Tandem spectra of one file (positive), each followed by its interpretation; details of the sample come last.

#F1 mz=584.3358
79.055	5	C6H7+
86.096	58	C5H12N+
87.098	4
91.053	3
93.069	4	C7H9+
98.984	4
104.107	35	C5H14NO+
105.109	3
119.084	2
125.000	50	C2H6O4P+
143.086	2
166.066	3
184.074	100	C5H15NO4P+
185.076	7
566.321	10	C30H49NO7P+ loss of H2O
582.323	2
ID: Tentatively the lipid LPC 22:6;O (C30H50NO8P, [M+H]+). RT 3.1 min.

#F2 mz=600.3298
79.055	6	C6H7+
86.096	50	C5H12N+
87.098	2
98.984	9	H4O4P+
104.107	40	C5H14NO+
105.044	2
105.069	2
125.000	37	C2H6O4P+
129.069	2
184.073	100	C5H15NO4P+
185.077	7
240.232	6	C15H30NO+
582.320	4	C30H49NO8P+ loss of H2O
598.306	4
600.329	10	C30H51NO9P+ (precursor)
ID: C30H51NO9P+; most likely C30H50NO9P as [M+H]+. No structure assigned. Likely class: Glycerophospholipids. RT 2.9 min.

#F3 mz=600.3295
79.056	6	C6H7+
84.045	2
86.097	41	C5H12N+
87.099	6
91.055	4	C7H7+
98.986	6
104.107	30	C5H14NO+
105.110	3
125.000	36	C2H6O4P+
166.063	2
184.074	100
185.077	6
258.115	2
582.321	4
598.311	4
600.327	5	C30H51NO9P+ (precursor)
ID: C30H51NO9P+; most likely C30H50NO9P as [M+H]+. No structure assigned. Likely class: Glycerophospholipids. RT 2.9 min.

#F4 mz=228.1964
79.054	15	C6H7+ loss of C7H19NO2
81.070	87	C6H9+ loss of C7H17NO2
82.065	12	C5H8N+ loss of C8H18O2
83.053	12
83.084	43	C6H11+ loss of C7H15NO2
91.056	33
93.071	27	C7H9+ loss of C6H17NO2
95.085	100	C7H11+ loss of C6H15NO2
96.087	9
97.096	11
98.031	12
109.103	14
118.941	8
121.094	9
123.115	7
125.058	7
129.092	8	C7H13O2+ loss of C6H13N
133.103	9
134.104	11
138.910	8
165.073	9
183.178	10
200.112	8
211.055	7
211.171	27	C13H23O2+ loss of NH3
212.066	13
223.135	10
226.165	7
ID: C13H26NO2+; most likely C13H25NO2 as [M+H]+. No structure assigned. RT 3.0 min.

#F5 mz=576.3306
79.055	2
81.071	2
86.096	41	C5H12N+
87.099	3
91.054	2
98.984	8	H4O4P+
99.045	2
104.108	30	C5H14NO+
105.070	4
105.112	3
117.070	3
119.087	2
123.057	3
125.000	38	C2H6O4P+
126.003	2
173.021	2
184.074	100	C5H15NO4P+
185.078	8
186.080	4
258.112	2
558.322	4
559.325	2
576.328	9	C28H51NO9P+ (precursor)
ID: C28H51NO9P+; most likely C28H50NO9P as [M+H]+. No structure assigned. Likely class: Glycerophospholipids. RT 3.0 min.

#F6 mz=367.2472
79.055	68	C6H7+
81.033	25	C5H5O+
81.071	12	C6H9+
82.062	11
83.050	14	C5H7O+
85.068	11
91.052	23
93.069	17	C7H9+
95.050	22	C6H7O+
95.084	12
105.044	18
105.071	24	C8H9+
117.071	12	C9H9+
119.086	12	C9H11+
121.064	10
121.099	15
133.098	13
135.085	12
145.102	15	C11H13+
146.103	15
147.083	14
147.114	10
155.084	11
181.086	11	C10H13O3+ loss of C9H23NaO2
185.093	12
201.124	10
329.219	10
367.248	100	C19H36NaO5+ (precursor)
ID: Likely the lipid FA 18:1;O3 methyl ester (C19H36O5, [M+Na]+). Another ion of the same compound would help confirm this. RT 3.1 min.

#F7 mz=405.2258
79.055	100	C6H7+
81.032	17	C5H5O+
81.071	25	C6H9+
91.055	69	C7H7+
93.068	22
95.048	31	C6H7O+
95.086	17	C7H11+
97.066	21	C6H9O+
104.058	17
105.045	16
105.069	57	C8H9+
107.049	26	C7H7O+
109.064	19	C7H9O+
109.103	17
117.070	19	C9H9+
121.102	17	C9H13+
123.080	16	C8H11O+
128.060	21
133.062	16
141.066	16
143.082	19
155.089	37
157.070	20
179.083	21
213.089	16
389.240	27
403.206	37
405.225	52	C23H33O6+ (precursor)
ID: C23H33O6+; most likely C23H32O6 as [M+H]+. No structure assigned. RT 3.1 min.

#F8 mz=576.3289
79.055	3
81.035	2
81.071	4
83.048	2
86.097	39	C5H12N+
87.101	3
91.053	4
98.984	6	H4O4P+
104.107	33	C5H14NO+
105.070	3
123.055	3
125.000	49	C2H6O4P+
129.068	2
131.086	4
149.096	3
184.074	100	C5H15NO4P+
185.076	8
186.080	2
558.319	6	C28H49NO8P+ loss of H2O
576.331	14	C28H51NO9P+ (precursor)
ID: C28H51NO9P+; most likely C28H50NO9P as [M+H]+. No structure assigned. Likely class: Glycerophospholipids. RT 2.9 min.

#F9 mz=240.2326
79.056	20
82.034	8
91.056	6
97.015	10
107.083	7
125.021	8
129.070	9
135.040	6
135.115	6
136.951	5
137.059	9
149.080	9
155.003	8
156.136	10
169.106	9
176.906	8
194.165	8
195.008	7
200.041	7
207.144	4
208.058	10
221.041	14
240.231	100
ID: Ion formula probably C15H30NO+. This scan alone may not settle the call. RT 3.0 min.

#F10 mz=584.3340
86.096	56	C5H12N+
87.100	2
91.054	4	C7H7+
98.984	7	H4O4P+
104.107	30	C5H14NO+
105.045	2
117.070	2
125.000	56	C2H6O4P+
184.073	100	C5H15NO4P+
185.076	6
566.326	5	C30H49NO7P+ loss of H2O
567.317	2
582.323	3
ID: Tentatively the lipid LPC 22:6;O (C30H50NO8P, [M+H]+). RT 3.1 min.

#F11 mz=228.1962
75.027	16
79.054	67	C6H7+ loss of C7H19NO2
81.070	96	C6H9+ loss of C7H17NO2
82.074	27
83.086	23	C6H11+ loss of C7H15NO2
84.081	13	C5H10N+ loss of C8H16O2
86.060	14	C4H8NO+ loss of C9H18O
91.050	15
93.069	30	C7H9+ loss of C6H17NO2
95.085	100	C7H11+ loss of C6H15NO2
97.102	17	C7H13+ loss of C6H13NO2
105.045	18
105.072	21
108.955	12
109.014	14
115.962	15
121.102	15	C9H13+ loss of C4H13NO2
121.974	11
123.119	14
135.115	26
136.982	19
153.125	18
155.087	13
175.147	29	C13H19+ loss of 2 H2O + NH3
193.161	18
206.070	14
211.174	35
228.196	22	C13H26NO2+ (precursor)
ID: C13H26NO2+; most likely C13H25NO2 as [M+H]+. No structure assigned. RT 3.0 min.

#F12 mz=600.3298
79.054	2
86.097	41	C5H12N+
98.985	5	H4O4P+
104.107	35	C5H14NO+
125.000	34	C2H6O4P+
166.061	3
184.074	100	C5H15NO4P+
185.076	5
600.328	9	C30H51NO9P+ (precursor)
ID: C30H51NO9P+; most likely C30H50NO9P as [M+H]+. No structure assigned. Likely class: Glycerophospholipids. RT 2.9 min.

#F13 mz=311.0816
79.055	35	C6H7+
80.049	23	C5H6N+
81.032	13
81.070	16	C6H9+
83.086	9	C6H11+
91.055	9	C7H7+
92.049	100	C6H6N+
93.069	22	C7H9+
95.049	8	C6H7O+
95.086	14	C7H11+
105.045	12	C6H5N2+
105.070	6	C8H9+
108.044	51	C6H6NO+
110.036	6
110.060	8	C6H8NO+
117.068	7
121.065	9	C8H9O+ loss of C4H6N4O3S
121.101	6	C9H13+ loss of C3H2N4O4S
141.052	9
154.058	14
156.012	25	C6H6NO2S+ loss of C6H9N3O2
156.076	72	C6H10N3O2+ loss of C6H5NO2S
157.082	7
173.059	23
218.023	7	C6H8N3O4S+ loss of C6H7N
246.103	6
277.216	16
311.080	31	C12H15N4O4S+ (precursor)
ID: [M+H]+ of C12H14N4O4S, probably Sulfadimethoxine, COc1cc(NS(=O)(=O)c2ccc(N)cc2)nc(OC)n1. Likely class: Benzene and substituted derivatives. RT 3.1 min.
Ranked candidates for C12H14N4O4S [M+H]+: Sulfadimethoxine, COc1cc(NS(=O)(=O)c2ccc(N)cc2)nc(OC)n1 (83%); sulphamoprine, COc1cc(OC)nc(NS(=O)(=O)c2ccc(N)cc2)n1 (9%); other (8%)

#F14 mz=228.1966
79.055	34	C6H7+ loss of C7H19NO2
81.034	5	C5H5O+ loss of C8H21NO
81.071	100
82.074	6
83.088	14
84.081	7	C5H10N+ loss of C8H16O2
91.056	23
93.072	20
95.013	5
95.086	72	C7H11+ loss of C6H15NO2
97.102	20	C7H13+ loss of C6H13NO2
100.076	5	C5H10NO+ loss of C8H16O
105.069	9	C8H9+ loss of C5H17NO2
107.084	9
109.102	45	C8H13+ loss of C5H13NO2
119.086	7	C9H11+ loss of C4H15NO2
121.103	5
133.101	10	C10H13+ loss of C3H13NO2
135.080	4
135.119	11
137.100	5
145.100	6
147.115	5
175.148	13	C13H19+ loss of 2 H2O + NH3
193.158	17	C13H21O+ loss of H2O + NH3
194.160	5
211.172	6
212.063	5
ID: Composition C13H26NO2+; not identified further. RT 3.0 min.

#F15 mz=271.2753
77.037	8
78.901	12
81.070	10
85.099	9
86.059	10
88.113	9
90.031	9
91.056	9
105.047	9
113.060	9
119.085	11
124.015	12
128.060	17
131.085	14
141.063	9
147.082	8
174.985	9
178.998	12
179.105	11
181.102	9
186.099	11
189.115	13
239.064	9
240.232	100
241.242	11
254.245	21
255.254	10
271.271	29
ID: Composition C16H35N2O+; not identified further. This scan alone may not settle the call. RT 3.0 min.

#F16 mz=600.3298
79.055	3
86.097	54	C5H12N+
87.100	3
98.984	4	H4O4P+
104.107	34	C5H14NO+
105.069	3
125.000	41	C2H6O4P+
143.009	3
184.073	100	C5H15NO4P+
185.077	5
240.234	5	C15H30NO+
598.318	2
600.330	8	C30H51NO9P+ (precursor)
ID: C30H51NO9P+; most likely C30H50NO9P as [M+H]+. No structure assigned. Likely class: Glycerophospholipids. RT 3.0 min.

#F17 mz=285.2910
77.040	4
79.054	3
81.057	3
81.072	7
83.085	8	C6H11+
85.101	10	C6H13+
95.051	4
95.085	24	C7H11+ loss of C10H26N2O
104.111	4
105.047	5
110.105	3
115.055	3
116.063	2
118.967	2
119.038	4
133.063	5
139.002	3
141.070	4
171.117	3
183.076	3
183.172	7
201.002	3
212.112	2
213.128	2
224.050	3
237.108	3
240.232	100	C15H30NO+ loss of C2H7N
241.237	13
ID: C17H37N2O+; most likely C17H36N2O as [M+H]+. No structure assigned. RT 3.0 min.
Ranked candidates for C17H36N2O [M+H]+: N-[3-(Dimethylamino)propyl]dodecanamide, CCCCCCCCCCCC(=O)NCCCN(C)C (15%); other (85%)

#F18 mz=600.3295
86.096	33	C5H12N+
98.984	6	H4O4P+
104.106	24	C5H14NO+
125.000	37	C2H6O4P+
166.061	2
184.074	100	C5H15NO4P+
185.076	5
600.324	11	C30H51NO9P+ (precursor)
ID: C30H51NO9P+; most likely C30H50NO9P as [M+H]+. No structure assigned. Likely class: Glycerophospholipids. RT 3.0 min.

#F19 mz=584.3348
79.054	3
86.097	59	C5H12N+
91.055	2
98.985	4	H4O4P+
104.107	35	C5H14NO+
125.000	42	C2H6O4P+
184.074	100	C5H15NO4P+
185.077	8
186.076	3
548.315	2
566.324	12	C30H49NO7P+ loss of H2O
567.333	3
582.329	3
ID: Tentatively the lipid LPC 22:6;O (C30H50NO8P, [M+H]+). RT 3.0 min.

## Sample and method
Sample origin: Mus musculus
MS platform: maXis
Preparation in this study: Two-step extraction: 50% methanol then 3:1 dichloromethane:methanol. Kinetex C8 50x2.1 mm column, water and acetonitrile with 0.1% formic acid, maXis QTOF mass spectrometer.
Material: heart tissue
Health: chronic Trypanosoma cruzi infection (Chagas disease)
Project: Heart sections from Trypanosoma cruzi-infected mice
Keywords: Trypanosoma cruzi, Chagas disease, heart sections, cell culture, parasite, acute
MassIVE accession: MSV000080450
